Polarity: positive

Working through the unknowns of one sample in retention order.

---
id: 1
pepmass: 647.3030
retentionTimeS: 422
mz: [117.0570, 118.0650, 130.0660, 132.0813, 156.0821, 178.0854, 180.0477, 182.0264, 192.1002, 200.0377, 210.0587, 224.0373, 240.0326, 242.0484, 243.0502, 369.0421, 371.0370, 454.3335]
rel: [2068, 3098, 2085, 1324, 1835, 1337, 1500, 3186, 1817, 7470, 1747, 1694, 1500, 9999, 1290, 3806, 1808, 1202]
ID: Fragments with one fitting formula: 132.0813 C9H10N+, 118.0650 C8H8N+.

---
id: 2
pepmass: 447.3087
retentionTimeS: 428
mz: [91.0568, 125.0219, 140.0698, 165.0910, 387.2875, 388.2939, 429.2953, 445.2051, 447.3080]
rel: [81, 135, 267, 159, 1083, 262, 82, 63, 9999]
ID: Tentative composition C25H44NaO5+.
Peak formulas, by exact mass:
- 125.0219: C4H6NaO3+
- 165.0910: C10H13O2+
- 387.2875: C23H40NaO3+ loss of C2H4O2
- 447.3080: precursor

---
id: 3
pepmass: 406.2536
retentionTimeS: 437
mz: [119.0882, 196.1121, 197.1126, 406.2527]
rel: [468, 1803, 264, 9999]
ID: [M+H]+ of C30H31N; best candidate, uncertain: diAMS, CC(C)(c1ccccc1)c1ccc(Nc2ccc(C(C)(C)c3ccccc3)cc2)cc1.
Chance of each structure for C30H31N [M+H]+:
- diAMS, CC(C)(c1ccccc1)c1ccc(Nc2ccc(C(C)(C)c3ccccc3)cc2)cc1 (52%)
- 3-methyl-N,N-bis(4-methylphenyl)-4-(3-phenylpropyl)aniline, Cc1ccc(N(c2ccc(C)cc2)c2ccc(CCCc3ccccc3)c(C)c2)cc1 (21%)
- not listed (27%)
Peak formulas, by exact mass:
- 196.1121: C14H14N+
- 406.2527: precursor

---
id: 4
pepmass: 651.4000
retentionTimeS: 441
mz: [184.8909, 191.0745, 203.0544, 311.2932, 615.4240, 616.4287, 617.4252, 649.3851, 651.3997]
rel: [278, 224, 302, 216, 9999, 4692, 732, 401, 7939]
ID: Likely formula C35H61ClO7 ([M+Na]+, ion C35H61ClNaO7+).
Chance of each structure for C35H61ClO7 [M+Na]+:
- CCC(CCC(C)C1CCC2C3CC(Cl)C4(O)CC(OC5OC(CO)C(O)C(O)C5O)CCC4(C)C3CCC12C)C(C)C (46%)
- not listed (54%)
Peak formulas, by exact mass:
- 615.4240: C35H60NaO7+ loss of HCl
- 651.3997: precursor

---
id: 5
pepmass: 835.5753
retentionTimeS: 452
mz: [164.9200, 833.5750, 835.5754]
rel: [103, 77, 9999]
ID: The ion is C42H84NaO14+. This ion alone may not settle the call.

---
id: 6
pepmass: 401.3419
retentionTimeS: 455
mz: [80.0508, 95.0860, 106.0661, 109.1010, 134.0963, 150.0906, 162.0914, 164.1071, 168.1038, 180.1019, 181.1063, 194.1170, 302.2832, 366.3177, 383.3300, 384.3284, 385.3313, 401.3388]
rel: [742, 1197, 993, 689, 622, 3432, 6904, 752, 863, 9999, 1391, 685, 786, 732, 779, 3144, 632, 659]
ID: Tentative composition C27H45O2+. Much of the strong signal is not assigned to this ion.

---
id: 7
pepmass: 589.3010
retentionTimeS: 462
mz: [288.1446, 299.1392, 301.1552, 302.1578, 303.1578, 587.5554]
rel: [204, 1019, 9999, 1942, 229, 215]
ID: [M+H]+ of C33H40N4O6; a weak lead is CCC1=C(C)C(=O)NC1=Cc1[nH]c(Cc2[nH]c(CC3=NC(=O)C(C)=C3CC)c(CCC(=O)O)c2C)c(C)c1CCC(=O)O or something close to it.
Chance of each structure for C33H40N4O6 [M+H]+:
- CCC1=C(C)C(=Cc2[nH]c(Cc3[nH]c(C=C4NC(=O)C(CC)=C4C)c(C)c3CCC(=O)O)c(CCC(=O)O)c2C)NC1=O (25%)
- CCC1=C(C)C(=Cc2[nH]c(Cc3[nH]c(C=C4NC(=O)C(C)=C4CC)c(C)c3CCC(=O)O)c(CCC(=O)O)c2C)NC1=O (20%)
- CCC1=C(C)C(=O)N=C1Cc1[nH]c(Cc2[nH]c(CC3=NC(=O)C(C)=C3CC)c(C)c2CCC(=O)O)c(CCC(=O)O)c1C (6%)
- CCC1=C(C)C(=O)NC1=Cc1[nH]c(Cc2[nH]c(CC3=NC(=O)C(C)=C3CC)c(CCC(=O)O)c2C)c(C)c1CCC(=O)O (4%)
- not listed (45%)
Peak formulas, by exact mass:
- 299.1392: C17H19N2O3+
- 301.1552: C17H21N2O3+

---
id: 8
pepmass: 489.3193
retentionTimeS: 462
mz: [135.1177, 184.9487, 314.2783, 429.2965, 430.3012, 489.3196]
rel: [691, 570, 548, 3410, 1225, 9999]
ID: Tentative composition C27H46NaO6+.

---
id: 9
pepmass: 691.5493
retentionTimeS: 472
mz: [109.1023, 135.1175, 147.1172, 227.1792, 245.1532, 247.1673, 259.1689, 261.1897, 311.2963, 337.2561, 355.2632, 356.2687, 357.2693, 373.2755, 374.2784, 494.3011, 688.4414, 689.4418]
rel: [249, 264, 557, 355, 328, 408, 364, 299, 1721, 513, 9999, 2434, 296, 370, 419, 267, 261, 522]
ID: Likely formula C42H74O7 ([M+H]+, ion C42H75O7+).
Chance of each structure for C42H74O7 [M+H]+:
- CCCCCCC(O)CCCCCCCCCCC(=O)OC1CCC2(C)C(C1)CC(O)C1C2CC(O)C2(C)C(C(C)CCC(=O)O)CCC12 (in silico) (17%)
- CCCCCCC(CCCCCCCCCCC(=O)O)OC(=O)CCC(C)C1CCC2C3C(O)CC4CC(O)CCC4(C)C3CC(O)C12C (in silico) (4%)
- not listed (79%)
Peak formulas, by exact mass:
- 147.1172: C11H15+
- 355.2632: C24H35O2+

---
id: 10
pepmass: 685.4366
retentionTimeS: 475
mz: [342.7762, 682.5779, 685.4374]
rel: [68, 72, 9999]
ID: The ion is C42H63NaO4P+. This ion alone may not settle the call.

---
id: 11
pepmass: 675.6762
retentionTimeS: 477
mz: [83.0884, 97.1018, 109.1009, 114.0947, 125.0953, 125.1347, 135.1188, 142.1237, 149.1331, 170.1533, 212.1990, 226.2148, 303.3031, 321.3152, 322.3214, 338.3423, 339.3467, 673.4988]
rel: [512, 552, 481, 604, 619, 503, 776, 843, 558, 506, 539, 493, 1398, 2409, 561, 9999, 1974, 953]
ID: Tentatively the lipid FA 22:1 amide (C22H43NO, [2M+H]+). This ion alone may not settle the call.
Peak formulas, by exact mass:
- 97.1018: C7H13+
- 109.1009: C8H13+
- 142.1237: C8H16NO+
- 149.1331: C11H17+
- 170.1533: C10H20NO+
- 321.3152: C22H41O+
- 338.3423: C22H44NO+

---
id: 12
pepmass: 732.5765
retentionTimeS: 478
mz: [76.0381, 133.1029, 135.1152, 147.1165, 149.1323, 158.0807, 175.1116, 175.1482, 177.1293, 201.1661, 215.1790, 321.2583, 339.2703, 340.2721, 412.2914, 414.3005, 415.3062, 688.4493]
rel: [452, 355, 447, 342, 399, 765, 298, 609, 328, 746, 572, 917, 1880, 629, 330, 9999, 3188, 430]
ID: Likely formula C44H77NO7 ([M+H]+, ion C44H78NO7+).
Chance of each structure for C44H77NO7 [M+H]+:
- CCCCCCC(O)CCCCCCCCCCC(=O)OC1CCC2(C)C(CCC3C2CC(O)C2(C)C(C(C)CCC(=O)NCC(=O)O)CCC32)C1 (in silico) (22%)
- not listed (78%)
Peak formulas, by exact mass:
- 158.0807: C7H12NO3+
- 175.1482: C13H19+
- 215.1790: C16H23+
- 321.2583: C24H33+
- 414.3005: C26H40NO3+

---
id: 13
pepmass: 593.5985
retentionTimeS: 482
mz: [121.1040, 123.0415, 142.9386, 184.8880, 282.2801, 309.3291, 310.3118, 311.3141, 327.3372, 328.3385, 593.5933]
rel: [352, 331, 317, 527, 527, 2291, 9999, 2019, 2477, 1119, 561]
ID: [M+H]+ of C38H76N2O2; a weak lead is CCCCCCCCCCCCCCCCCC(=O)NCCNC(=O)CCCCCCCCCCCCCCCCC or something close to it. A better scan would help confirm this.
Chance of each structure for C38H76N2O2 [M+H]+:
- CCCCCCCCCCCCCCCCCC(=O)NCCNC(=O)CCCCCCCCCCCCCCCCC (69%)
- N-(2-aminoethyl)-N-octadecanoyloctadecanamide, CCCCCCCCCCCCCCCCCC(=O)N(CCN)C(=O)CCCCCCCCCCCCCCCCC (4%)
- not listed (27%)
Peak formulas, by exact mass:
- 282.2801: C18H36NO+
- 310.3118: C20H40NO+
- 327.3372: C20H43N2O+
- 593.5933: precursor

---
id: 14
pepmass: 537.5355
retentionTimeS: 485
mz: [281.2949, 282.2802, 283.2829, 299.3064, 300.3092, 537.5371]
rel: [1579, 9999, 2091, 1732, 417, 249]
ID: [M+H]+ of C34H68N2O2; a weak lead is N-[2-(hexadecanoylamino)ethyl]hexadecanamide, CCCCCCCCCCCCCCCC(=O)NCCNC(=O)CCCCCCCCCCCCCCC or something close to it. Class: Fatty Acyls.
Chance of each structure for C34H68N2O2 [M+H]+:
- N-[2-(hexadecanoylamino)ethyl]hexadecanamide, CCCCCCCCCCCCCCCC(=O)NCCNC(=O)CCCCCCCCCCCCCCC (68%)
- not listed (32%)
Peak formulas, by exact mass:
- 281.2949: C18H37N2+
- 282.2802: C18H36NO+
- 299.3064: C18H39N2O+
- 537.5371: precursor

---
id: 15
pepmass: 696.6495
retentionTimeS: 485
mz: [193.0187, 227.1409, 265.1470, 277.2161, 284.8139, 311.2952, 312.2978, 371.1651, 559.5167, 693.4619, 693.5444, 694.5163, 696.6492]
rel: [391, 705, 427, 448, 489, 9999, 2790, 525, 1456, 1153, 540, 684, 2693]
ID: Tentative composition C43H86NO5+. A better scan would help confirm this.
Chance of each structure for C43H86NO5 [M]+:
- 2-hydroxyethyl-methyl-bis(2-octadecanoyloxyethyl)azanium, CCCCCCCCCCCCCCCCCC(=O)OCC[N+](C)(CCO)CCOC(=O)CCCCCCCCCCCCCCCCC (22%)
- not listed (78%)
Peak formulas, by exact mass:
- 277.2161: C18H29O2+
- 311.2952: C20H39O2+
- 696.6492: precursor
